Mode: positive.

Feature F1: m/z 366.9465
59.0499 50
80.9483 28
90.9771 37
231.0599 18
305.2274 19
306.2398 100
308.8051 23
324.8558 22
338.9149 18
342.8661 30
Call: Reads as inorganic or metal-containing ion. It comes off at 4751 s.

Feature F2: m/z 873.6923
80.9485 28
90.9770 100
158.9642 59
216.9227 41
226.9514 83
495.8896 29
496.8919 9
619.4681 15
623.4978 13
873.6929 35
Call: Best ion formula, uncertain: C55H94NaO6+. Some main peaks are unassigned, so the spectrum may be mixed. It comes off at 4766 s.

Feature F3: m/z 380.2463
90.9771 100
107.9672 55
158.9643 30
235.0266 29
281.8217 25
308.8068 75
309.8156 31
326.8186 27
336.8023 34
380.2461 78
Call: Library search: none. No formula scored well. It comes off at 4772 s.

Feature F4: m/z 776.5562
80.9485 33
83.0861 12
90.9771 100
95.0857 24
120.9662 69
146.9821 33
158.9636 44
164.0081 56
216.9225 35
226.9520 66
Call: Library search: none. No formula scored well. Low-mass fragments fit 95.0857 C7H11+, 83.0861 C6H11+. It comes off at 4774 s.

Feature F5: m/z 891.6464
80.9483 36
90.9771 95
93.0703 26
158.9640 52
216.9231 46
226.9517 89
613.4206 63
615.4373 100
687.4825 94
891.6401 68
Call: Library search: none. No formula scored well. Low-mass fragments fit 93.0703 C7H9+. It comes off at 4776 s.

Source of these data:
Species: Vulcanidas insolatus
MS platform: Q Exactive
Preparation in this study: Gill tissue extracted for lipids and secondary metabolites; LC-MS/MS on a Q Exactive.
Sample: material: gill tissue
Data set: Bathymodiolus comp
Repository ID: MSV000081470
